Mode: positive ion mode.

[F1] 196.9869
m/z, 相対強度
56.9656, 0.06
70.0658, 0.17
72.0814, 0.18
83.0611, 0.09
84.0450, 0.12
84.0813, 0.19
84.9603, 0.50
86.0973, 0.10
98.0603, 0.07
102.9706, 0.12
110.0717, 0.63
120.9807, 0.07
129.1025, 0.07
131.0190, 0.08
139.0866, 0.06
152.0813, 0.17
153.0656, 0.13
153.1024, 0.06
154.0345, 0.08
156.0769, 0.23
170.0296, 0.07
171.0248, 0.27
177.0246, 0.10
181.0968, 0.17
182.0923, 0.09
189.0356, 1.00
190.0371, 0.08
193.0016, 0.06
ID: No annotation. tR 21 s.

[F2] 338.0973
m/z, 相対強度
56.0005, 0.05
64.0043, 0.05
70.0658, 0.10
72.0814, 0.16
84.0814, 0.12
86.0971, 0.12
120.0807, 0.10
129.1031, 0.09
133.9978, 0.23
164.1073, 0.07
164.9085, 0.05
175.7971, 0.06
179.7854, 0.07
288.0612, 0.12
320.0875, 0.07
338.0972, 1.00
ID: Mass differences fit H2O to 320.0875. Ranked ion formulas (unconfirmed): C10H22NNaO8P+, score 0.82. The first would be C10H22NO8P as [M+Na]+. Assuming C10H22NNaO8P+: fragments: 320.0875 C10H20NNaO7P+, 164.1073 C10H14NO+, 133.9978 CH6NNaO3P+, 120.0807 C8H10N+, 86.0971 C5H12N+, 84.0814 C5H10N+, 72.0814 C4H10N+, 70.0658 C4H8N+. tR 33 s.

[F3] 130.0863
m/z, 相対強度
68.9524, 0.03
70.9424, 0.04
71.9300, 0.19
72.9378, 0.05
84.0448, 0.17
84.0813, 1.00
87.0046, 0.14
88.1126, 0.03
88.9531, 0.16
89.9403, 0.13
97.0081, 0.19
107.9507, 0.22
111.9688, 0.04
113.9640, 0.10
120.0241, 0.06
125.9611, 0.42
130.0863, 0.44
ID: Likely formula C6H11NO2 ([M+H]+, ion C6H12NO2+). tR 184 s.

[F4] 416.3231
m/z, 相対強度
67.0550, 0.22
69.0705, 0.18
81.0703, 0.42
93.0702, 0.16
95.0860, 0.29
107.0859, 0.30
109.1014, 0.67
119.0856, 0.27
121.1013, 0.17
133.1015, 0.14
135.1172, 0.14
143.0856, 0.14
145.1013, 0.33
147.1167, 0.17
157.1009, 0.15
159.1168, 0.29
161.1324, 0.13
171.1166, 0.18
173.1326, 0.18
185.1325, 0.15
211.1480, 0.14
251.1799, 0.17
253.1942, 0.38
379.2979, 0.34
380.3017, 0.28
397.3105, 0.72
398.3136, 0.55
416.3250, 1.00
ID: Tentative composition C27H43O3+. What was isolated is the M+1 isotope of that ion. tR 270 s.

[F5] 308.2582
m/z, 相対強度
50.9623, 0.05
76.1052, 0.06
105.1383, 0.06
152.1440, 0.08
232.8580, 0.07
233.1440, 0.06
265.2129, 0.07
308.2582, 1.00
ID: Likely formula C19H33NO2 ([M+H]+, ion C19H34NO2+). tR 438 s.

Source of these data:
Species: Rattus norvegicus
Instrument: Q Exactive
Sample metadata: strain: Sprague Dawley; material: feces; time: time point 3; method: C18 reverse phase, positive mode, Q Exactive; latitude and longitude as deposited: 42.06 N, 87.67 W; sleep: sleep deprivation; treatment: control diet; extract: methanol-water methanol-water (1:1)
Data set: ONR Primary - Stool and Plasma
Keywords: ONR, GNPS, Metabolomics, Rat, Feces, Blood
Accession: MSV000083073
